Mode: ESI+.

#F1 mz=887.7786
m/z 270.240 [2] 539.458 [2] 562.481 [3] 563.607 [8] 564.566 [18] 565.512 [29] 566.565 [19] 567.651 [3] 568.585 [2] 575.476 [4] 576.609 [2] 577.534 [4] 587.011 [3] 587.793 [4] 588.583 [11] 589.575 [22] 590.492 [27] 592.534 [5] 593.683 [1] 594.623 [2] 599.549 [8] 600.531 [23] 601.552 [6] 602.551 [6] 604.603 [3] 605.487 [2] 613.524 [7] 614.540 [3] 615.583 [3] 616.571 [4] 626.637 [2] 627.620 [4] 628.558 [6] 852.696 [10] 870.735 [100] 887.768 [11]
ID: Best ion formula, uncertain: C55H103N2O6+. This ion alone may not settle the call. Elutes at 27.4 min.

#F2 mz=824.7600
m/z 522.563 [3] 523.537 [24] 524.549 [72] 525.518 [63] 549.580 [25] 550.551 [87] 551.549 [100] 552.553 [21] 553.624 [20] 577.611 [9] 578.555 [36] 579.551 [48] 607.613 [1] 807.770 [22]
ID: Best ion formula, uncertain: C51H100NO6+. The selected precursor is its M+2 isotope peak. Elutes at 27.7 min.

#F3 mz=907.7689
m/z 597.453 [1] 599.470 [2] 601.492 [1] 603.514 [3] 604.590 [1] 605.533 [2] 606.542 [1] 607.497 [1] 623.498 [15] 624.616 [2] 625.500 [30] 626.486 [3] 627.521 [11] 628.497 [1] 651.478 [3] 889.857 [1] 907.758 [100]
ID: Ion formula C57H104NaO6+; adduct and structure open. A better scan would help confirm this. Elutes at 28.2 min.

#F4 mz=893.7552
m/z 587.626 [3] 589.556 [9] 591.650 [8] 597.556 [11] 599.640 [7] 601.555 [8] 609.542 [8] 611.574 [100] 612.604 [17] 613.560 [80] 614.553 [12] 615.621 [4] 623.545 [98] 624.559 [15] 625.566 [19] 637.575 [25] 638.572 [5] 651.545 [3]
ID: Ion formula C56H102NaO6+; adduct and structure open. A better scan would help confirm this. Elutes at 28.0 min.

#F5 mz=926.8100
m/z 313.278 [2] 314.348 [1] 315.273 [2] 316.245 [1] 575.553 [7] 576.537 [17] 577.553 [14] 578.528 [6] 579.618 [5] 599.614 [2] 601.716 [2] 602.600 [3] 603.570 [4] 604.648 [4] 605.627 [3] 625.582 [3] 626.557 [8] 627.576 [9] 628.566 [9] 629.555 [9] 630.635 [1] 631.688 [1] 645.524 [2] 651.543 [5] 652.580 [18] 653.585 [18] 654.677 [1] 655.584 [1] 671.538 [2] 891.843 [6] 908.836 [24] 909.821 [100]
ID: Best ion formula, uncertain: C59H106NO6+. The selected precursor is its M+2 isotope peak. Elutes at 27.5 min.

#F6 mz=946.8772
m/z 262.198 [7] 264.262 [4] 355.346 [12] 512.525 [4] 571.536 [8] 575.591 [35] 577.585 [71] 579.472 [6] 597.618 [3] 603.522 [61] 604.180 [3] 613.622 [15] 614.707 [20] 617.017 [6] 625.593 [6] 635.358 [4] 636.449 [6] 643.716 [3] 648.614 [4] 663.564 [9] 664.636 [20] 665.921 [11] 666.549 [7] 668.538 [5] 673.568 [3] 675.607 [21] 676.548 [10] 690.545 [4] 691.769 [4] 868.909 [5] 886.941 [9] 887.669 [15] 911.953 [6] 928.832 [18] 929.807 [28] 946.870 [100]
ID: Best ion formula, uncertain: C60H116NO6+. Elutes at 28.2 min.

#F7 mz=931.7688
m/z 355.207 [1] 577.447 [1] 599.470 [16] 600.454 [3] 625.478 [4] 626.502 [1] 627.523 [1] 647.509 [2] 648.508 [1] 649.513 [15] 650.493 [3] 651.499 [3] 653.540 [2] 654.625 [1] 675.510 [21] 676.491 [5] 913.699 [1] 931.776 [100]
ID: Ion formula C59H104NaO6+; adduct and structure open. A better scan would help confirm this. Elutes at 27.9 min.

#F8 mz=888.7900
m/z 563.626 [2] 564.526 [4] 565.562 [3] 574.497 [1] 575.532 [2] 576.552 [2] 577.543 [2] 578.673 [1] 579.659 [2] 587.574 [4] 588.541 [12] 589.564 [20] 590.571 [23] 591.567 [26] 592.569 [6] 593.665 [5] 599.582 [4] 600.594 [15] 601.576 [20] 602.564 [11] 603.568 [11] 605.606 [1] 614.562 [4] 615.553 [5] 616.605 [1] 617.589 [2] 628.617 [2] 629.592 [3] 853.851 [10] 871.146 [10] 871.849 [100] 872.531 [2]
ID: Best ion formula, uncertain: C56H104NO6+. The selected precursor is its M+2 isotope peak. Elutes at 27.6 min.

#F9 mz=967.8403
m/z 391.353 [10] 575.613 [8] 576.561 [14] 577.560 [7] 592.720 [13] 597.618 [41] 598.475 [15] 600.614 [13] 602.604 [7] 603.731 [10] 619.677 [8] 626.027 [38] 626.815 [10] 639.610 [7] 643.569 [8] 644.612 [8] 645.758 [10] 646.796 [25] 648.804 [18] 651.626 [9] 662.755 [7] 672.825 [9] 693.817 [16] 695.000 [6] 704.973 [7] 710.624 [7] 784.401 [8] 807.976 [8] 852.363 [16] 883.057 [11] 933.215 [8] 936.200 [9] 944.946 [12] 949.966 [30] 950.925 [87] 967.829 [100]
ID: Best ion formula, uncertain: C61H111N2O6+. This ion alone may not settle the call. Elutes at 27.9 min.

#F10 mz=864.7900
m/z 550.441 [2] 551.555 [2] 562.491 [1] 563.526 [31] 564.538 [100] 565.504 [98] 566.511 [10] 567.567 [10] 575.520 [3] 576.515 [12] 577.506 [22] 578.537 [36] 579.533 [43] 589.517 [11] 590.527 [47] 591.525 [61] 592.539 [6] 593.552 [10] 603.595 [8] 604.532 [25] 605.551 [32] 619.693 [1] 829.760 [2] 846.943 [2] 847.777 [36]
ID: Best ion formula, uncertain: C54H104NO6+. The selected precursor is its M+2 isotope peak. Elutes at 27.9 min.

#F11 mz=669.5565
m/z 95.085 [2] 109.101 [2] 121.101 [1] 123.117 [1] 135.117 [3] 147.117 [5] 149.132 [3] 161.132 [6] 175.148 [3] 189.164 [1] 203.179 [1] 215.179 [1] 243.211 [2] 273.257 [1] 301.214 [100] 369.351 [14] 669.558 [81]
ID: A weak lead: CE 18:3, C45H74O2, [M+Na]+. Elutes at 28.0 min.
Fragment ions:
  147.117 C11H15+
  161.132 C12H17+
  301.214 C18H30NaO2+
  369.351 C27H45+
  669.558 C45H74NaO2+ precursor

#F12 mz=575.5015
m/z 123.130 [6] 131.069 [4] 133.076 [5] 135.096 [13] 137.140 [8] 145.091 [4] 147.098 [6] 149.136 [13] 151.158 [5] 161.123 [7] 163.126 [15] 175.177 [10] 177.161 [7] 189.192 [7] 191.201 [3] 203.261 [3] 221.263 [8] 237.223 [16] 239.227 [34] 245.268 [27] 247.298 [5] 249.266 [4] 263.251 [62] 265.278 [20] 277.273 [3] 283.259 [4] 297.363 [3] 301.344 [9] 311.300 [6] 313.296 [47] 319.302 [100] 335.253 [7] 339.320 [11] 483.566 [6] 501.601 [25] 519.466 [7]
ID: Ion formula C37H67O4+; adduct and structure open. A better scan would help confirm this. Elutes at 27.7 min.

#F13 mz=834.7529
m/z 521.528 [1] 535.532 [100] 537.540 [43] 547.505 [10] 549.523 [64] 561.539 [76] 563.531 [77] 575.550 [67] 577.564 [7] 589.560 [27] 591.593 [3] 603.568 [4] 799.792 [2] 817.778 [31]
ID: Ion formula C52H100NO6+; adduct and structure open. A better scan would help confirm this. Elutes at 27.4 min.

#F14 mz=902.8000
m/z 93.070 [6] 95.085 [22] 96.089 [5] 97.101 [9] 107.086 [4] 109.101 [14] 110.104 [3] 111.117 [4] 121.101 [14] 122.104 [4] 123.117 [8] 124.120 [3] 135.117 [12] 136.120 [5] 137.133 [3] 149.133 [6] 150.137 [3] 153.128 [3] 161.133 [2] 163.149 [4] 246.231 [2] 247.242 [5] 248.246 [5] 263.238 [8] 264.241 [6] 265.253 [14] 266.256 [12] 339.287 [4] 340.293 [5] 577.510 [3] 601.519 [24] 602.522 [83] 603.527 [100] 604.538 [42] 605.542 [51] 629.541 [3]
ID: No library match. Formula: undetermined. Low-mass fragments fit 149.133 C11H17+, 135.117 C10H15+, 123.117 C9H15+, 121.101 C9H13+, 109.101 C8H13+, 97.101 C7H13+, 95.085 C7H11+, 93.070 C7H9+. Elutes at 27.7 min.

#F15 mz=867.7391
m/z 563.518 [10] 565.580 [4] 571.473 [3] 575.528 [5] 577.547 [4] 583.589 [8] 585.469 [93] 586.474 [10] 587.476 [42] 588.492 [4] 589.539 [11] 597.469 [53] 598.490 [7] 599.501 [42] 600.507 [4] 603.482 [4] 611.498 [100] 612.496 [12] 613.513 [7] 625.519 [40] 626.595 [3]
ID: Best ion formula, uncertain: C54H100NaO6+. A better scan would help confirm this. Elutes at 28.0 min.

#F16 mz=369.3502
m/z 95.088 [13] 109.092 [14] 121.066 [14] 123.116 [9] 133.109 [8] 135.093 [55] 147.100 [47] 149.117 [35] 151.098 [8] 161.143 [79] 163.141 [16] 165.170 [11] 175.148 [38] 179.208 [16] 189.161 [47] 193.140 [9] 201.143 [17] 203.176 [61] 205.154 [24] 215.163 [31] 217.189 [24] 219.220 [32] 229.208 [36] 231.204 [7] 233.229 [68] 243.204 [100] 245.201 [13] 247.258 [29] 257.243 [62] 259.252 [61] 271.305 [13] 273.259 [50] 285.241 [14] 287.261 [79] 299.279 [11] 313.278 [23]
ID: Ion formula C27H45+; adduct and structure open. A better scan would help confirm this. Some main peaks are unassigned, so the spectrum may be mixed. Elutes at 27.9 min.

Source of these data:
Species: Homo sapiens
Acquired on: LTQ Velos ETD
Method: LC-MS/MS lipidomics, positive mode
Clinical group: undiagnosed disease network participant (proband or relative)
Material: blood plasma
Project: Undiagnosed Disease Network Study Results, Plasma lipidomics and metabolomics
